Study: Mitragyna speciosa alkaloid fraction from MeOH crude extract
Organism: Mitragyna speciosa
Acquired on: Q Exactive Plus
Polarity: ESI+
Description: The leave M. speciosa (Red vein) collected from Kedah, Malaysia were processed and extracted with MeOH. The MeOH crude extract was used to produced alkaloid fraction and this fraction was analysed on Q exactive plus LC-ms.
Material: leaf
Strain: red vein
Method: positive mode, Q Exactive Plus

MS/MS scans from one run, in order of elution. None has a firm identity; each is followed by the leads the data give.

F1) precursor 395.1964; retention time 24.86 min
75.0442,47 C3H7O2+ | 174.0913,216 C11H12NO+ | 212.0943,38 | 227.1175,117 C14H15N2O+ loss of C9H12O3 | 236.1285,40 C13H18NO3+ loss of C10H9NO | 251.1171,48 C16H15N2O+ loss of C7H12O3 | 278.1051,35 | 279.1127,31 C17H15N2O2+ loss of C6H12O2 | 279.1490,70 C18H19N2O+ loss of C5H8O3 | 281.1649,122 C18H21N2O+ loss of C5H6O3 | 292.1210,32 | 307.1437,109 C19H19N2O2+ loss of C4H8O2 | 335.1384,378 C20H19N2O3+ loss of C3H8O | 336.1369,82 C21H20O4+• | 363.1319,146 | 364.1366,32 | 367.1644,96 C21H23N2O4+ loss of C2H4 | 380.1705,86 | 381.1811,159 C22H25N2O4+ loss of CH2 | 382.1888,40 C22H26N2O4+• | 393.1824,60 | 395.1969,999 precursor
Result: Ion C23H27N2O4+, likely [M+H]+ of C23H26N2O4; structure open. Confidence 0.83.

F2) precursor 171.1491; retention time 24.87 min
55.0547,39 C4H7+ loss of C5H12N2O | 57.0704,17 | 72.0447,498 C3H6NO+ loss of C6H13N | 73.0481,16 | 83.0857,131 C6H11+ loss of C3H8N2O | 88.0759,20 | 88.9529,27 | 89.0712,753 C3H9N2O+ loss of C6H10 | 90.0744,27 | 111.0549,18 | 171.1491,999 precursor
Result: Ion C9H19N2O+, likely [M+H]+ of C9H18N2O; structure open. Confidence 0.89.
Candidates for C9H18N2O [M+H]+, with the chance of each: 3-Cyclohexyl-1,1-dimethylurea, CN(C)C(=O)NC1CCCCC1, p=0.14; other, p=0.86

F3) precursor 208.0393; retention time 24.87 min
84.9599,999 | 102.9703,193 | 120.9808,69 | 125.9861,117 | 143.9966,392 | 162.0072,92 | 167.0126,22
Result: Likely calcium adduct ion: CaC7H10N3O2+. Confidence 0.80.

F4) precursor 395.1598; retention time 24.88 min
75.0443,76 C3H7O2+ | 174.0912,370 C11H12NO+ | 212.0944,94 C13H12N2O+• | 227.1179,221 C14H15N2O+ loss of C6H9NaO4 | 251.1177,84 C16H15N2O+ loss of C4H9NaO4 | 279.1133,63 C17H15N2O2+ loss of C3H9NaO3 | 279.1495,117 C18H19N2O+ loss of C2H5NaO4 | 281.1649,220 C18H21N2O+ loss of C2H3NaO4 | 307.1430,233 | 309.1418,61 | 319.1071,82 | 320.1503,63 C17H22NO5+ loss of C3H2NNa | 335.1384,737 | 336.1405,214 | 337.1194,64 | 363.1317,319 C19H20N2NaO4+ loss of CH4O | 364.1362,102 | 367.1638,194 C19H24N2NaO4+ loss of CO | 380.1728,203 | 381.1804,266 | 393.1824,187 | 395.1582,999 precursor
Result: Ion formula probably C20H24N2NaO5+. Confidence 0.52.

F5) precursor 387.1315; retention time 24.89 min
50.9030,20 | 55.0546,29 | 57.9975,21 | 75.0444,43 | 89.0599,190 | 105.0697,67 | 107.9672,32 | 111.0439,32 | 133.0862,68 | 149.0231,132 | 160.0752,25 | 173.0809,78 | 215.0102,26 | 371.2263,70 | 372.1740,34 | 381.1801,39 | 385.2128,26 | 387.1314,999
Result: Fragments with one fitting formula: 133.0862 C6H13O3+, 105.0697 C8H9+, 89.0599 C4H9O2+, 75.0444 C3H7O2+, 55.0546 C4H7+.

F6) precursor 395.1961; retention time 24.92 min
75.0442,61 C3H7O2+ | 174.0911,203 C11H12NO+ | 212.0933,49 C13H12N2O+• | 227.1180,133 C14H15N2O+ loss of C9H12O3 | 251.1186,43 C16H15N2O+ loss of C7H12O3 | 278.1060,39 C17H14N2O2+• | 279.1494,75 C18H19N2O+ loss of C5H8O3 | 281.1651,115 C18H21N2O+ loss of C5H6O3 | 291.1126,36 C18H15N2O2+ loss of C5H12O2 | 307.1427,114 C19H19N2O2+ loss of C4H8O2 | 309.1449,51 | 335.1386,358 C20H19N2O3+ loss of C3H8O | 336.1385,92 | 349.1548,43 C21H21N2O3+ loss of C2H6O | 363.1319,158 | 364.1375,51 | 367.1632,71 | 377.1488,61 | 380.1736,123 C22H24N2O4+• | 381.1796,132 C22H25N2O4+ loss of CH2 | 393.1846,66 | 395.1970,999 precursor
Result: Ion C23H27N2O4+, likely [M+H]+ of C23H26N2O4; structure open. Confidence 0.82.

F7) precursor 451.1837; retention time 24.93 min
82.9449,21 | 186.1774,20 | 209.0787,59 C9H14NaO4+ | 210.0524,114 C11H9NNaO2+ | 221.0792,23 C10H14NaO4+ | 264.1206,281 C12H19NNaO4+ loss of C11H9NO2 | 265.1242,46 | 275.1545,30 C19H19N2+ loss of C4H9NaO6 | 359.9236,26 | 394.1613,44 C21H25NNaO5+ loss of C2H3NO | 451.1840,999 precursor
Result: Ion C23H28N2NaO6+, likely [M+Na]+ of C23H28N2O6; structure open. Another ion of the same compound would help confirm this. Confidence 0.88.

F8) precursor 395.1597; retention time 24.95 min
75.0444,212 C3H7O2+ | 174.0913,708 C11H12NO+ | 212.0934,205 | 227.1176,505 C14H15N2O+ loss of C6H9NaO4 | 251.1176,160 C16H15N2O+ loss of C4H9NaO4 | 255.1493,127 C16H19N2O+ loss of C4H5NaO4 | 279.1499,271 C18H19N2O+ loss of C2H5NaO4 | 281.1649,422 C18H21N2O+ loss of C2H3NaO4 | 307.1438,236 | 309.1410,138 | 335.1385,844 | 336.1364,203 | 363.1322,638 C19H20N2NaO4+ loss of CH4O | 364.1363,134 | 365.1495,149 C19H22N2NaO4+ loss of CH2O | 367.1654,190 | 377.1489,272 C20H22N2NaO4+ loss of H2O | 380.1737,386 | 381.1793,644 | 382.1858,152 | 393.1817,300 | 395.1576,999 precursor
Result: Ion formula probably C20H24N2NaO5+. Confidence 0.52.
